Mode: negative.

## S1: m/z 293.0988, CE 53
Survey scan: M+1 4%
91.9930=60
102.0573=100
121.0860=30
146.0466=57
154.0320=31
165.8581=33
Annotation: Ion formula probably C10H17N2O8-. This ion alone may not settle the call. It comes off at 693 s.

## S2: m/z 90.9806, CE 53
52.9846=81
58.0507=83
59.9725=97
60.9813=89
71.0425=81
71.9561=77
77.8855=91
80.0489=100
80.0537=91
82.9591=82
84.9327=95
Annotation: Reads as inorganic or metal-containing ion. (p = 0.65) The spectrum may be mixed. It comes off at 927 s.

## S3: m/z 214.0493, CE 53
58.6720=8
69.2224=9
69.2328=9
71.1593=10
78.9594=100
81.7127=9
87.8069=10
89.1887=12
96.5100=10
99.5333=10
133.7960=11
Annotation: [M-H]- of C5H14NO6P, probably glycerol-3-phosphoethanolamine, NCCOP(=O)(O)OCC(O)CO. Class: Glycerophospholipids. This scan alone may not settle the call. (p = 0.72). It comes off at 780 s.
Ranked candidates for C5H14NO6P [M-H]-: glycerol-3-phosphoethanolamine, NCCOP(=O)(O)OCC(O)CO: 0.72; NCCOP(=O)(O)OC(CO)CO (in silico): 0.03; other: 0.25

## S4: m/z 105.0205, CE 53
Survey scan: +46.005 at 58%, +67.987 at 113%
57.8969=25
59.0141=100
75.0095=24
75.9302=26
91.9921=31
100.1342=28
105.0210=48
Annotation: Neutral losses: CH2O to 75.0095, CH2O2 to 59.0141. Low-mass fragments fit 59.0141 C2H3O2-. No formula scored well. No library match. It comes off at 777 s.

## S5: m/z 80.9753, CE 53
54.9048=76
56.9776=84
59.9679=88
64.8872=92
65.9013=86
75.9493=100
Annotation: Reads as inorganic or metal-containing ion. (p = 0.65). It comes off at 844 s.

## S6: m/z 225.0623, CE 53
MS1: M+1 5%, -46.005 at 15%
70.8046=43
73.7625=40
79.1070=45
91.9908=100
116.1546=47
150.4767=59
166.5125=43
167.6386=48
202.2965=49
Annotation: Ion formula probably C7H13O8-. This ion alone may not settle the call. Much of the strong signal is not assigned to this ion. It comes off at 774 s.

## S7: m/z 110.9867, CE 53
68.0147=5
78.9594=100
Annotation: Reads as inorganic or metal-containing ion. (p = 0.65) The spectrum may be mixed. It comes off at 713 s.

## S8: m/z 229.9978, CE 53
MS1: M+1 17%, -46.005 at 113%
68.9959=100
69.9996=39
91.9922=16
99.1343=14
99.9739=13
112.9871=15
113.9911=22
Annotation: Ion formula probably C4H3F6O4-. The selected precursor is its M+1 isotope peak. (p = 0.51). It comes off at 812 s.

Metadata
Source: Mus musculus
MS platform: Thermo Q Exactive Orbitrap
Preparation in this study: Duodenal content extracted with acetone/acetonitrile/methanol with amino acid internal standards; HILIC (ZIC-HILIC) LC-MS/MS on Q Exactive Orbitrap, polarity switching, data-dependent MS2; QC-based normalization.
Run details: treatment: vehicle (saline); material: duodenum intestinal content; time: 4 h after injection; sample source: Intestinal content; chromatography: HILIC; Merck SeQuant ZIC-HILIC (150 x 2.1 mm, 5 µm)
Study: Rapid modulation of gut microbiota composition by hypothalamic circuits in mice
